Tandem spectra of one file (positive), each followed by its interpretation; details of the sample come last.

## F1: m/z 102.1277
102.128[100.0](C6H16N+ precursor) 61.028[19.0] 74.097[15.3](C4H12N+ loss of C2H4) 58.066[15.2](C3H8N+ loss of C3H8) 46.064[8.9](C2H8N+ loss of C4H8) 46.073[7.8] 72.081[5.4](C4H10N+ loss of C2H6) 59.061[4.9]
Assignment: Ion C6H16N+, likely [M+H]+ of C6H15N; structure open. Eluted at 21.5 min.
Ranked candidates for C6H15N [M+H]+: Triethylamine, CCN(CC)CC (40%); hexylamine, CCCCCCN (5%); not listed (55%)

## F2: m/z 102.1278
102.128[100.0](C6H16N+ precursor) 58.066[35.0](C3H8N+ loss of C3H8) 74.097[34.8](C4H12N+ loss of C2H4) 72.081[12.1](C4H10N+ loss of C2H6) 79.019[10.9] 86.021[10.7] 46.073[10.5] 61.033[7.8] 75.095[6.2] 84.044[6.2] 59.060[5.6] 46.065[4.9](C2H8N+ loss of C4H8)
Assignment: [M+H]+ of C6H15N; best candidate, uncertain: Triethylamine, CCN(CC)CC. Class: Organonitrogen compounds. This scan alone may not settle the call. Eluted at 21.4 min.
Ranked candidates for C6H15N [M+H]+: Triethylamine, CCN(CC)CC (61%); not listed (39%)

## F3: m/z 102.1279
102.128[100.0](C6H16N+ precursor) 58.065[24.7](C3H8N+ loss of C3H8) 74.097[12.0](C4H12N+ loss of C2H4) 97.029[11.8] 61.027[10.0] 46.065[5.0](C2H8N+ loss of C4H8) 89.027[4.7] 72.079[3.2]
Assignment: [M+H]+ of C6H15N, probably Triethylamine, CCN(CC)CC. Eluted at 21.7 min.
Ranked candidates for C6H15N [M+H]+: Triethylamine, CCN(CC)CC (71%); not listed (29%)

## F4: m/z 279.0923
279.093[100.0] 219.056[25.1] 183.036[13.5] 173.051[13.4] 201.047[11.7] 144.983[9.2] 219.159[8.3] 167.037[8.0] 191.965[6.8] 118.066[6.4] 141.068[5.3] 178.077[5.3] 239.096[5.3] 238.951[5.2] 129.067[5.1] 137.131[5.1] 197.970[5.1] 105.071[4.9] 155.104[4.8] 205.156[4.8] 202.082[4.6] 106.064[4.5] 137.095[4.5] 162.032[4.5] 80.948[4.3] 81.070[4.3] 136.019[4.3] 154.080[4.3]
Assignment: Tentative composition C18H16OP+. Eluted at 21.6 min.

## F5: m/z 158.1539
158.155[100.0](C9H20NO+ precursor) 102.092[53.5](C5H12NO+ loss of C4H8) 46.028[31.3](CH4NO+) 57.070[22.9](C4H9+) 116.072[4.5] 148.963[4.2] 117.958[3.8] 118.031[3.2] 130.066[3.0] 132.993[3.0] 58.081[2.8] 104.101[2.8] 130.023[2.6] 155.021[2.3] 119.034[2.1] 143.051[1.9] 97.028[1.7] 153.052[1.7] 103.053[1.7]
Assignment: Ion C9H20NO+, likely [M+H]+ of C9H19NO; structure open. This scan alone may not settle the call. Eluted at 21.7 min.

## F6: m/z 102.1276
102.128[100.0](C6H16N+ precursor) 74.096[27.7](C4H12N+ loss of C2H4) 58.066[26.3](C3H8N+ loss of C3H8) 61.028[11.3] 79.018[7.3] 91.001[5.8] 46.067[5.2] 72.075[5.2] 75.045[3.7] 77.038[3.3]
Assignment: [M+H]+ of C6H15N; best candidate, uncertain: Triethylamine, CCN(CC)CC. This scan alone may not settle the call. Eluted at 21.7 min.
Ranked candidates for C6H15N [M+H]+: Triethylamine, CCN(CC)CC (66%); not listed (34%)

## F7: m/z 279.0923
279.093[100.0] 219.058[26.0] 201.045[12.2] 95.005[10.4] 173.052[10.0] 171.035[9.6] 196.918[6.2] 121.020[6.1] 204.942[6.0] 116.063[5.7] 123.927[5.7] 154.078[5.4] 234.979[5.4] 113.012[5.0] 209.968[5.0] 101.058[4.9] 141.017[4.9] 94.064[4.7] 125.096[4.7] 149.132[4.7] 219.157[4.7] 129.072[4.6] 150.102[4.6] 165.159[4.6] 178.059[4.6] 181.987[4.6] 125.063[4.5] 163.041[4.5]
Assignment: The ion is C18H16OP+. Eluted at 21.4 min.

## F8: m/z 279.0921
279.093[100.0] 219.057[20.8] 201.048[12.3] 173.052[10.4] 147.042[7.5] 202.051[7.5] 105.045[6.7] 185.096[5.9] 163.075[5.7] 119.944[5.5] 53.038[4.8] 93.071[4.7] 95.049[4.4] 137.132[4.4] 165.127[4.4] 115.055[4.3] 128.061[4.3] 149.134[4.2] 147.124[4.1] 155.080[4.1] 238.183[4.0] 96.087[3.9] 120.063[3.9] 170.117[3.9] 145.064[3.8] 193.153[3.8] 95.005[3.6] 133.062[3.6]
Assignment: Tentative composition C18H16OP+. Eluted at 21.6 min.

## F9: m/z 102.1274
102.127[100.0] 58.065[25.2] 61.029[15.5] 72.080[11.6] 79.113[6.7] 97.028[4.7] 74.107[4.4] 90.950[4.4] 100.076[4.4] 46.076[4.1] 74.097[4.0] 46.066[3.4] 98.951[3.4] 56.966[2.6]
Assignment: The ion is C6H16N+. This scan alone may not settle the call. Eluted at 21.5 min.

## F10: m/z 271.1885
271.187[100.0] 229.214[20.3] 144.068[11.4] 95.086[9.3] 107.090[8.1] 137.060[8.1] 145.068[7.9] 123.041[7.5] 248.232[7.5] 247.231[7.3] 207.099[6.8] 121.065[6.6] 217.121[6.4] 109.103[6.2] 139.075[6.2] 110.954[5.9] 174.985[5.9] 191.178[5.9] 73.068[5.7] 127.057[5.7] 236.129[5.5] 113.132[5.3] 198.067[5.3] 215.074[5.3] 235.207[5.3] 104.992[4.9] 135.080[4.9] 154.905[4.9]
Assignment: By mass alone: 113.132 C8H17+. Eluted at 21.7 min.

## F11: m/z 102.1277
102.128[100.0](C6H16N+ precursor) 74.097[35.9](C4H12N+ loss of C2H4) 58.064[29.4](C3H8N+ loss of C3H8) 61.028[17.8] 88.024[9.7] 46.066[8.5](C2H8N+ loss of C4H8) 58.028[3.3] 59.068[3.1]
Assignment: [M+H]+ of C6H15N; best candidate, uncertain: Triethylamine, CCN(CC)CC. This scan alone may not settle the call. Eluted at 21.7 min.
Ranked candidates for C6H15N [M+H]+: Triethylamine, CCN(CC)CC (66%); not listed (34%)

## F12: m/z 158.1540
102.091[100.0](C5H12NO+ loss of C4H8) 158.154[86.4](C9H20NO+ precursor) 57.070[25.9](C4H9+) 95.048[10.3] 104.051[7.9] 117.052[7.7] 46.027[7.5] 98.975[7.3] 95.069[7.0] 132.083[7.0] 47.032[6.8] 71.083[6.6] 116.971[6.6] 133.973[6.6] 136.953[6.4] 143.117[6.2] 103.095[5.7] 129.072[5.7] 153.008[5.7] 105.045[5.3] 120.100[5.1]
Assignment: Ion C9H20NO+, likely [M+H]+ of C9H19NO; structure open. This scan alone may not settle the call. Eluted at 21.6 min.

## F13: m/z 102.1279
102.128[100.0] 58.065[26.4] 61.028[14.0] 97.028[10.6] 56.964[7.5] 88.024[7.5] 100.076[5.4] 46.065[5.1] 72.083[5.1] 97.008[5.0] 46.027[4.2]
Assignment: The ion is C6H16N+. This scan alone may not settle the call. Eluted at 21.6 min.

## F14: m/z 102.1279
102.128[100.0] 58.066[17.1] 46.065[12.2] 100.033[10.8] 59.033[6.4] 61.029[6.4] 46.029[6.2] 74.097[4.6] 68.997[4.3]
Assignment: The ion is C6H16N+. This scan alone may not settle the call. Eluted at 21.6 min.

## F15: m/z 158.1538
158.154[100.0](C9H20NO+ precursor) 102.091[57.7](C5H12NO+ loss of C4H8) 46.028[22.0](CH4NO+) 57.069[15.0](C4H9+) 103.095[10.0] 150.956[5.5] 118.950[5.4] 113.070[4.4] 100.075[4.1](C5H10NO+ loss of C4H10) 121.958[4.0] 140.952[3.9] 148.963[3.9] 117.961[3.5] 125.960[3.4] 117.068[3.2] 154.906[3.2] 70.065[2.9](C4H8N+ loss of C5H12O) 115.054[2.8] 132.057[2.7] 113.965[2.6]
Assignment: Ion C9H20NO+, likely [M+H]+ of C9H19NO; structure open. This scan alone may not settle the call. Eluted at 21.7 min.

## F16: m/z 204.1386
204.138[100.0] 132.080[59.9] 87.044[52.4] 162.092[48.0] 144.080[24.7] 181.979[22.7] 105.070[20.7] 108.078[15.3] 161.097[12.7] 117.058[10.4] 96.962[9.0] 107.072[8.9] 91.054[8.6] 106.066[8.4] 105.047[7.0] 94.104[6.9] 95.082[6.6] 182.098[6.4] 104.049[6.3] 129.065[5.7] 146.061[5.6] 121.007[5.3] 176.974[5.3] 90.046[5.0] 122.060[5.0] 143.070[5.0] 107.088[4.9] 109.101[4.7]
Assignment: Neutral losses: C3H6 to 162.092. By mass alone: 144.080 C10H10N+, 132.080 C9H10N+, 122.060 C7H8NO+, 109.101 C8H13+, 105.070 C8H9+, 104.049 C7H6N+, 91.054 C7H7+. Eluted at 21.5 min.

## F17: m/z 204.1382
204.139[100.0](C13H18NO+ precursor) 132.081[65.3](C9H10N+ loss of C4H8O) 162.091[53.2](C10H12NO+ loss of C3H6) 87.045[20.6] 144.081[12.8](C10H10N+ loss of C3H8O) 181.977[11.1] 91.055[9.3](C7H7+) 160.077[8.9] 106.065[8.3](C7H8N+ loss of C6H10O) 117.058[8.2](C8H7N+•) 161.095[7.7] 188.104[7.3] 146.058[7.2] 133.083[6.3] 155.060[6.0] 131.073[5.9] 134.060[5.9](C8H8NO+ loss of C5H10) 104.051[5.6] 163.969[5.6] 148.074[5.5] 95.086[5.2](C7H11+) 144.057[5.2] 135.118[5.1](C10H15+ loss of C3H3NO) 139.982[5.1] 163.095[5.1] 119.072[4.7] 83.088[4.6] 147.063[4.6]
Assignment: Tentative composition C13H18NO+. Eluted at 21.5 min.

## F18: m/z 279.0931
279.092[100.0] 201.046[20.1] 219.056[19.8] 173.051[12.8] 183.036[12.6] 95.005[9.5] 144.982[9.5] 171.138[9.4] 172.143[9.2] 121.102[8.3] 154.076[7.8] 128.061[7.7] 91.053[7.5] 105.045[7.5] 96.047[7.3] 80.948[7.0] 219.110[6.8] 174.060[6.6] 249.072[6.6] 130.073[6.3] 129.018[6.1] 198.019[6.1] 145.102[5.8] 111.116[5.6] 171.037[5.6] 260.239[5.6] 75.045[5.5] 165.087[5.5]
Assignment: [M+H]+ of C18H15OP; best candidate, uncertain: Triphenylphosphine oxide, O=P(c1ccccc1)(c1ccccc1)c1ccccc1. Eluted at 21.5 min.

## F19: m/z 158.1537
102.091[100.0](C5H12NO+ loss of C4H8) 158.154[85.4](C9H20NO+ precursor) 57.070[34.4](C4H9+) 46.029[17.3](CH4NO+) 79.022[9.0] 119.951[9.0] 120.102[8.1] 113.028[7.2] 153.006[6.1] 116.972[5.7] 151.944[5.0] 100.896[4.8] 128.963[4.8]
Assignment: Ion C9H20NO+, likely [M+H]+ of C9H19NO; structure open. This scan alone may not settle the call. Eluted at 21.7 min.

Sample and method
Sample origin: Stereospermum acuminatissimum
Study design: Dereplication of iridoid-type compounds in an extract of Stereospermum acuminatissimum using GNPS molecular networking.
Study: extraction of irridoids from stereospermum genus.
Accession: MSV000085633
